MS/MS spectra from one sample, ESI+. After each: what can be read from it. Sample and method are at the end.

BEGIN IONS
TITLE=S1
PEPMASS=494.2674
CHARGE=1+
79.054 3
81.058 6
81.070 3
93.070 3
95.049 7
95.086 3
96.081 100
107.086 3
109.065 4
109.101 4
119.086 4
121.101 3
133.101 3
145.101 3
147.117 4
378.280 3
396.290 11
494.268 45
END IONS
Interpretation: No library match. Tentative formulas, best first: C26H41NO6P+ 0.73. The first would be C26H40NO6P as [M+H]+. Assuming C26H41NO6P+: fragments: 396.290 C26H38NO2+, 96.081 C6H10N+, 95.049 C6H7O+. Mass differences fit H3PO4 to 396.290. tR 7.9 min.

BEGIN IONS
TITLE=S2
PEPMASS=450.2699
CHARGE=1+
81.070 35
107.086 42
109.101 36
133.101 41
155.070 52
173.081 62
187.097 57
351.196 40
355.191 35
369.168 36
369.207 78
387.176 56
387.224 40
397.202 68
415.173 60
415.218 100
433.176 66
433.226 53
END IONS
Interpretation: Composition C21H40NO9+; not identified further. A better scan would help confirm this. tR 7.9 min.

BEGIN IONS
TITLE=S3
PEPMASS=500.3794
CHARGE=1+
81.070 4 C6H9+
95.049 4
95.086 4
97.065 4
99.081 5 C6H11O+
107.085 4
109.065 4 C7H9O+
115.075 13 C6H11O2+
117.091 100 C6H13O2+
135.080 4
145.101 4
175.133 43 C9H19O3+
233.175 16 C12H25O4+
251.185 4
433.187 4
447.198 4
451.202 4
483.352 8 C24H51O9+ (loss of NH3)
END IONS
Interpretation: Likely PPG (8), CC(O)COC(C)COC(C)COC(C)COC(C)COC(C)COC(C)COC(C)CO (C24H50O9, [M+NH4]+). Likely class: Organooxygen compounds. tR 7.9 min.
Ranked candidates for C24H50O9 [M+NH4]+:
- 0.73 PPG (8), CC(O)COC(C)COC(C)COC(C)COC(C)COC(C)COC(C)COC(C)CO
- 0.05 OCCCOCCCOCCCOCCCOCCCOCCCOCCCOCCCO
- 0.04 CC(O)COC(C)COC(C)COC(C)COCC(C)OCC(C)OCC(C)OCC(C)O
- 0.18 not listed

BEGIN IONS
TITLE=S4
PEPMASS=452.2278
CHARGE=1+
95.086 28 C7H11+
109.065 31 C7H9O+
133.101 34 C10H13+
192.138 29 C12H18NO+
269.154 31 C18H21O2+
329.175 30 C20H25O4+
339.159 35 C21H23O4+
343.191 29 C21H27O4+
357.170 48 C21H25O5+ (loss of C2H9NO3)
371.184 59 C22H27O5+ (loss of CH7NO3)
375.181 30 C21H27O6+ (loss of C2H7NO2)
385.163 35
389.197 46 C22H29O6+ (loss of CH5NO2)
399.174 57
399.227 34
403.175 37 C22H27O7+ (loss of CH7NO)
417.188 100
435.202 71 C23H31O8+ (loss of NH3)
END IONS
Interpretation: Composition C23H34NO8+; not identified further. tR 7.9 min.

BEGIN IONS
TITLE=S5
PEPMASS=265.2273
105.070 3
107.085 4
119.049 26 C8H7O+
119.086 4 C9H11+
121.101 3
131.086 4 C10H11+
133.101 3
145.101 5 C11H13+
159.117 25
173.132 3
187.112 10
192.138 100 C12H18NO+ (loss of C4H11N)
201.128 3
205.122 5
219.103 3
219.138 6
229.122 5
247.133 35
END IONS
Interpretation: Best ion formula, uncertain: C16H29N2O+. This spectrum alone may not be enough to confirm it. tR 7.9 min.

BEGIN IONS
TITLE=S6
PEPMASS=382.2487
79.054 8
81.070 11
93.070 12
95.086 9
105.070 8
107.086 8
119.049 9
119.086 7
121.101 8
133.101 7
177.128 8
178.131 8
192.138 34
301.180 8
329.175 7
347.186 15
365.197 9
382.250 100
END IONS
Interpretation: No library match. No formula scored well. By mass alone: 133.101 C10H13+, 121.101 C9H13+, 119.086 C9H11+, 107.086 C8H11+, 105.070 C8H9+, 95.086 C7H11+, 93.070 C7H9+, 81.070 C6H9+, 79.054 C6H7+. tR 8.0 min.

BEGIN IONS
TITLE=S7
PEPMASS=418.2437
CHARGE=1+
103.039 6 C4H7O3+
107.086 2
111.044 4
129.055 4
164.107 6 C10H14NO+
183.102 2
192.138 3
195.138 4 C12H19O2+
201.112 7 C10H17O4+
206.154 46 C13H20NO+
224.165 100 C13H22NO2+
238.180 14 C14H24NO2+
256.191 3
294.170 11
326.196 5 C17H28NO5+ (loss of C3H8O3)
END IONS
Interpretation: Best ion formula, uncertain: C20H36NO8+. tR 8.0 min.

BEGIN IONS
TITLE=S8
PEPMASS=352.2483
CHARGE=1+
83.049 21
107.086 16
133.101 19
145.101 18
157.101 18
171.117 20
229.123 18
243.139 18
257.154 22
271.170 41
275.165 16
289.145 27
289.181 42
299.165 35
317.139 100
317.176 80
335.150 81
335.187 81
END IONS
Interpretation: Likely formula C20H30O4 ([M+NH4]+, ion C20H34NO4+). tR 8.0 min.

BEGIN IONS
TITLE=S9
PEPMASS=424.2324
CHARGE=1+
107.086 29 C8H11+
159.116 27 C12H15+
171.117 28 C13H15+
311.165 39 C20H23O3+
315.160 31 C19H23O4+
325.182 28
329.176 41 C20H25O4+ (loss of C2H9NO3)
343.192 66 C21H27O4+ (loss of CH7NO3)
357.170 31 C21H25O5+ (loss of CH9NO2)
361.165 38 C20H25O6+ (loss of C2H9NO)
361.203 42
371.187 59 C22H27O5+ (loss of 2 H2O + NH3)
375.140 30
375.184 31
389.158 44
389.198 100
407.170 43
407.214 65
END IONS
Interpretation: Likely formula C22H30O7 ([M+NH4]+, ion C22H34NO7+). tR 8.1 min.

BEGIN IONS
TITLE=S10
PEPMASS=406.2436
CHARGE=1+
107.086 14 C8H11+
109.065 15 C7H9O+
111.044 39 C6H7O2+
119.086 15 C9H11+
129.055 22 C6H9O3+
143.070 59 C7H11O3+
161.082 49 C7H13O4+
183.102 15 C10H15O3+
192.138 15 C12H18NO+
201.113 21 C10H17O4+
215.128 87 C11H19O4+
325.181 17
343.192 33
346.165 100
353.176 20
371.187 49
389.150 22
389.199 53
END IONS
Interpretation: Likely formula C19H32O8 ([M+NH4]+, ion C19H36NO8+). tR 8.1 min.

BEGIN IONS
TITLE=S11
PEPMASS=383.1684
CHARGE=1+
93.070 7 C7H9+
95.086 9 C7H11+
105.070 10 C8H9+
107.085 9 C8H11+
109.101 7 C8H13+
119.086 7 C9H11+
121.101 8 C9H13+
123.081 7 C8H11O+
133.101 7 C10H13+
145.101 7 C11H13+
157.101 9 C12H13+
159.117 9 C12H15+
171.117 7 C13H15+
192.138 20
320.194 9
348.189 20
366.202 10
383.168 100 C17H28NaO8+ (precursor)
END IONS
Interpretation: Likely formula C17H28O8 ([M+Na]+, ion C17H28NaO8+). Likely class: Carboxylic acids and derivatives. Another ion of the same compound would help confirm this. tR 8.1 min.

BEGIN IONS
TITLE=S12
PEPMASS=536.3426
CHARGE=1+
93.070 7 C7H9+
101.060 16 C5H9O2+
107.086 9 C8H11+
109.065 8 C7H9O+
109.101 8 C8H13+
111.044 35 C6H7O2+
119.086 9 C9H11+
125.096 10 C8H13O+
129.055 52 C6H9O3+
133.101 9 C10H13+
147.065 42 C6H11O4+
183.102 17 C10H15O3+
201.112 100 C10H17O4+
329.160 26
347.169 8 C16H27O8+
401.216 25
456.228 8
501.202 9
END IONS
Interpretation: Likely formula C26H46O10 ([M+NH4]+, ion C26H50NO10+). tR 8.2 min.

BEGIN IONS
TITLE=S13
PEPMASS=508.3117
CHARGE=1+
83.049 5 C5H7O+
101.060 24 C5H9O2+
111.044 46 C6H7O2+
129.055 60 C6H9O3+
147.065 43 C6H11O4+
183.102 17 C10H15O3+
201.112 100 C10H17O4+ (*C(=O)CCCCC(=O)OCCCCO)
255.159 2
311.149 3
329.160 15
347.170 3
401.217 11
END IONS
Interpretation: Likely O=C(CCCCC(=O)OCCCCOC(=O)CCCCC(=O)OCCCCO)OCCCCO (C24H42O10, [M+NH4]+). Likely class: Carboxylic acids and derivatives. tR 8.2 min.
Ranked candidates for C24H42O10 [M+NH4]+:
- 0.78 O=C(CCCCC(=O)OCCCCOC(=O)CCCCC(=O)OCCCCO)OCCCCO
- 0.22 not listed

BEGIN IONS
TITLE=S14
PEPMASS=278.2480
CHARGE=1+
163.112 5 C11H15O+
215.107 2
233.190 100 C16H25O+ (loss of C2H7N)
243.139 3
260.134 2
261.149 4
278.249 54 C18H32NO+ (precursor)
END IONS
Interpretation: Best ion formula, uncertain: C18H32NO+. A better scan would help confirm this. tR 8.2 min.

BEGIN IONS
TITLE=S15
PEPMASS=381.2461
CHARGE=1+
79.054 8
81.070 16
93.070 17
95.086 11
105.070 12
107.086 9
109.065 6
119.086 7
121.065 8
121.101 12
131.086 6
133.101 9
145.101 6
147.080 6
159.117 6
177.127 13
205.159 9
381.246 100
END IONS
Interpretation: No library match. Tentative formulas, best first: C22H37O3S+ 0.55. Assuming C22H37O3S+: assigned ions: 205.159 C14H21O+, 177.127 C12H17O+, 159.117 C12H15+, 147.080 C10H11O+, 145.101 C11H13+, 133.101 C10H13+, 131.086 C10H11+, 121.101 C9H13+, 121.065 C8H9O+, 119.086 C9H11+, 109.065 C7H9O+, 107.086 C8H11+, 105.070 C8H9+, 95.086 C7H11+, 93.070 C7H9+, 81.070 C6H9+, 79.054 C6H7+. tR 8.3 min.

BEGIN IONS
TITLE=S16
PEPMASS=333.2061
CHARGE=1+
107.086 27 C8H11+
109.101 29 C8H13+
119.086 29 C9H11+
121.101 23 C9H13+
133.101 21 C10H13+
145.101 24 C11H13+
157.101 23 C12H13+
159.117 23 C12H15+
171.117 30 C13H15+
185.132 21 C14H17+
213.127 26 C15H17O+
269.190 25 C19H25O+ (loss of CH2O2 + H2O)
287.164 29 C18H23O3+ (loss of C2H6O)
287.201 23 C19H27O2+ (loss of CH2O2)
297.185 27 C20H25O2+ (loss of 2 H2O)
315.159 34
315.196 75 C20H27O3+ (loss of H2O)
333.207 100 C20H29O4+ (precursor)
END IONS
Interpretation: Likely formula C20H28O4 ([M+H]+, ion C20H29O4+). tR 8.3 min.

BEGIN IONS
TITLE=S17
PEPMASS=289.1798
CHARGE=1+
85.028 13 C4H5O2+
107.086 11 C8H11+
119.086 12 C9H11+
133.101 18 C10H13+
145.101 16 C11H13+
151.076 26 C9H11O2+
159.117 13 C12H15+
171.117 14 C13H15+
187.112 12 C13H15O+
212.165 100
229.123 11 C15H17O2+ (loss of C3H8O)
229.159 33 C16H21O+ (loss of C2H4O2)
243.138 11 C16H19O2+ (loss of C2H6O)
243.174 12 C17H23O+ (loss of CH2O2)
244.191 21
245.174 11
271.169 60 C18H23O2+ (loss of H2O)
289.180 79 C18H25O3+ (precursor)
END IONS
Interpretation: Composition C18H25O3+; not identified further. tR 8.4 min.

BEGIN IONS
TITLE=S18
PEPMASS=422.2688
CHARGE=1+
83.049 7 C5H7O+
101.060 11 C5H9O2+
119.085 2 C9H11+
145.089 12 C10H11N+•
158.096 3 C11H12N+
172.111 2 C12H14N+
179.107 2 C11H15O2+
187.097 2
187.135 8 C13H17N+•
272.165 3 C17H22NO2+
327.160 2
354.242 5
359.186 2
369.207 2
387.175 4
387.224 3
405.188 3
422.270 100 C27H36NO3+ (precursor)
END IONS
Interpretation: Best ion formula, uncertain: C27H36NO3+. tR 8.4 min.

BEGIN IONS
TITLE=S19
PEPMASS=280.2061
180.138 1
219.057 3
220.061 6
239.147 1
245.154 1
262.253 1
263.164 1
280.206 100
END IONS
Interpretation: Best ion formula, uncertain: C20H26N+. A better scan would help confirm this. tR 8.5 min.

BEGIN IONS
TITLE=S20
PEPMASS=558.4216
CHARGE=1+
81.070 4 C6H9+
83.050 4 C5H7O+
93.070 5 C7H9+
97.065 6 C6H9O+
99.080 6 C6H11O+
101.097 5 C6H13O+
107.086 6 C8H11+
109.065 5 C7H9O+
115.076 13 C6H11O2+
117.091 100 C6H13O2+
119.086 4 C9H11+
121.101 6 C9H13+
123.081 5 C8H11O+
124.039 7
135.081 4 C9H11O+
165.092 4 C10H13O2+
175.133 46 C9H19O3+
233.175 13 C12H25O4+
END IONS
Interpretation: Tentatively PPG (9), CC(O)COC(C)COC(C)COC(C)COC(C)COC(C)COC(C)COC(C)COC(C)CO (C27H56O10, [M+NH4]+). Likely class: Organooxygen compounds. tR 8.6 min.
Ranked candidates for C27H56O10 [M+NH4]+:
- 0.63 PPG (9), CC(O)COC(C)COC(C)COC(C)COC(C)COC(C)COC(C)COC(C)COC(C)CO
- 0.37 not listed

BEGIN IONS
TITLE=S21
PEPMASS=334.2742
81.070 3 C6H9+
93.070 4 C7H9+
107.086 4 C8H11+
119.085 4 C9H11+
133.101 3 C10H13+
135.080 9 C9H11O+
145.101 3 C11H13+
171.117 4 C13H15+
187.112 3
211.149 5
222.149 8 C13H20NO2+
247.206 4 C17H27O+ (loss of C4H9NO)
253.161 3
271.170 10
299.165 10
316.198 7
317.175 15
334.275 100 C21H36NO2+ (precursor)
END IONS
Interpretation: Best ion formula, uncertain: C21H36NO2+. A better scan would help confirm this. tR 8.6 min.

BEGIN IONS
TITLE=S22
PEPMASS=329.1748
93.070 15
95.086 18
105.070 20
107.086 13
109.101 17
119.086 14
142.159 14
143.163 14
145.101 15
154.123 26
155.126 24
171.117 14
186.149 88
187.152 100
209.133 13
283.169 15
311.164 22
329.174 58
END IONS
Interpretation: Composition C20H25O4+; not identified further. tR 8.7 min.

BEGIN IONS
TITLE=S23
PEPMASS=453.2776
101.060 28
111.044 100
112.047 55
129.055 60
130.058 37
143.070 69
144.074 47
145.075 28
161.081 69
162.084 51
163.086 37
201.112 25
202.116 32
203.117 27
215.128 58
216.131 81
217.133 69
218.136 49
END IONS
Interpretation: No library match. No formula scored well. By mass alone: 161.081 C7H13O4+, 143.070 C7H11O3+, 129.055 C6H9O3+, 111.044 C6H7O2+, 101.060 C5H9O2+. tR 8.8 min.

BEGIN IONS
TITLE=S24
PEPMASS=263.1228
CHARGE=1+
77.006 27 C2H5OS+
79.054 15 C6H7+
81.070 66 C6H9+
93.070 29 C7H9+
95.086 83 C7H11+
103.021 18 C4H7OS+
107.086 41 C8H11+
109.101 33 C8H13+
117.037 37 C5H9OS+
119.053 12 C5H11OS+
121.101 56 C9H13+
135.117 26 C10H15+
137.133 31 C10H17+
143.062 20 C8H12Cl+
157.078 13 C9H14Cl+
177.164 79 C13H21+ (loss of H3ClOS)
227.147 62 C13H23OS+ (loss of HCl)
263.123 100 C13H24ClOS+ (precursor)
END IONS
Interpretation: Best ion formula, uncertain: C13H24ClOS+. tR 8.9 min.

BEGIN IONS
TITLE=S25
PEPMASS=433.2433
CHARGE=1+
83.049 12 C5H7O+
97.065 7 C6H9O+
101.060 27 C5H9O2+
111.044 94 C6H7O2+
115.075 28 C6H11O2+
129.055 61 C6H9O3+
143.070 72 C7H11O3+
147.065 24 C6H11O4+
161.081 80 C7H13O4+
183.102 23 C10H15O3+
201.112 39 C10H17O4+
215.128 100 C11H19O4+
END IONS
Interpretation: Likely formula C21H36O9 ([M+H]+, ion C21H37O9+). tR 8.9 min.

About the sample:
Source given for the study: environmental samples
Mass spectrometer: Q Exactive
Study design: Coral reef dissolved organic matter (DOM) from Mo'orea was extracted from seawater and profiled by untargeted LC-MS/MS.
Method: Q Exactive LC-MS/MS, PPL extract
Setting: coral reef, Mo'orea
Material: seawater DOM (PPL extract)
Data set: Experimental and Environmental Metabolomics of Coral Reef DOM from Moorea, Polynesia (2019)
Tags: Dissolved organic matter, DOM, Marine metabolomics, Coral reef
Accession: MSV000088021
